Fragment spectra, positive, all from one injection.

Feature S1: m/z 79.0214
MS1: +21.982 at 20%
50.6301 [57]
58.7207 [50]
60.8020 [58]
61.0109 [184] (C2H5S+ loss of H2O)
61.2817 [57]
63.9981 [999]
66.8158 [68]
71.4842 [56]
79.0216 [667] (C2H7OS+ precursor)
Interpretation: Best structure, with high confidence: Dimethyl sulfoxide, C[S+](C)[O-] (C2H6OS, [M+H]+). Retention 6.0 min. Collision energy 35.
Possible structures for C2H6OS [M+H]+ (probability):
  Dimethyl sulfoxide, C[S+](C)[O-] 90%
  something else 10%

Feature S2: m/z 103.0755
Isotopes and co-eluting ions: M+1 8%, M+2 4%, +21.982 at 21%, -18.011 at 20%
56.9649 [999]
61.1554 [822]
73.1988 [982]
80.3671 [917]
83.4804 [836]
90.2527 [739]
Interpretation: Ion formula probably C5H11O2+. This scan alone may not settle the call. Much of the strong signal is not assigned to this ion. Retention 6.0 min. Collision energy 35.

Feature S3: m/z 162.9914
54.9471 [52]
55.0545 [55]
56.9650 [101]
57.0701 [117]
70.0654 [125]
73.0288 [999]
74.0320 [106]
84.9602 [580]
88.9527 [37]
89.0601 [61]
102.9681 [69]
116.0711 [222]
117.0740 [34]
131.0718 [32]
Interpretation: Not annotated. The spectrum may be mixed. Retention 6.0 min. Collision energy 35.

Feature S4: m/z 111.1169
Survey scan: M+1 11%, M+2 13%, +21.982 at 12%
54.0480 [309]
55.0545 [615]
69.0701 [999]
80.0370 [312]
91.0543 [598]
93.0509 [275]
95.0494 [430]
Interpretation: Ion formula C8H15+; adduct and structure open. Retention 6.1 min. Collision energy 35.

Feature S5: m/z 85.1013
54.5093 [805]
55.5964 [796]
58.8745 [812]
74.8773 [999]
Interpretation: Ion formula C6H13+; adduct and structure open. May be an in-source fragment. Much of the strong signal is not assigned to this ion. The spectrum may be mixed. Retention 6.0 min. Collision energy 35.

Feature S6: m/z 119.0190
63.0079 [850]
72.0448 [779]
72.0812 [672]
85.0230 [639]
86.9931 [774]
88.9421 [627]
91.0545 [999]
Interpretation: Reads as magnesium adduct ion (MgC2H7O4+). This scan alone may not settle the call. The spectrum may be mixed. Retention 6.0 min. Collision energy 35.

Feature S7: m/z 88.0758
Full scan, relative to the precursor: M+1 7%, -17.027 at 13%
65.9093 [83]
70.0653 [329] (C4H8N+ loss of H2O)
79.1051 [86]
84.9915 [78]
88.0762 [999] (C4H10NO+ precursor)
Interpretation: Ion C4H10NO+, likely [M+H]+ of C4H9NO; structure open. Retention 6.0 min. Collision energy 35.
Possible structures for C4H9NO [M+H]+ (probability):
  2-(1-Aziridinyl)ethanol, OCCN1CC1 14%
  2-aminobut-3-en-2-ol, C=CC(C)(N)O 6%
  3-aminobut-3-en-2-ol, C=C(N)C(C)O 5%
  something else 75%

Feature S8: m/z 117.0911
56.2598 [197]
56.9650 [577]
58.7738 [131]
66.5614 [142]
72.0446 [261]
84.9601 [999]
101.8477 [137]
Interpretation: Ion C6H13O2+, likely [M+H]+ of C6H12O2; structure open. Much of the strong signal is not assigned to this ion. The spectrum may be mixed. Retention 6.0 min. Collision energy 35.

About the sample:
Sample origin: Vibrio cholerae
MS platform: Thermo Fusion Orbitrap
Study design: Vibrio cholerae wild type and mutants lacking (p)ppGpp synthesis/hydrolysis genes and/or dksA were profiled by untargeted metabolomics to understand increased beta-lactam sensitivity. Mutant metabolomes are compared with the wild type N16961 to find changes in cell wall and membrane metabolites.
Material: bacterial cells
Strain: N16961 background
Method: rp pos
Run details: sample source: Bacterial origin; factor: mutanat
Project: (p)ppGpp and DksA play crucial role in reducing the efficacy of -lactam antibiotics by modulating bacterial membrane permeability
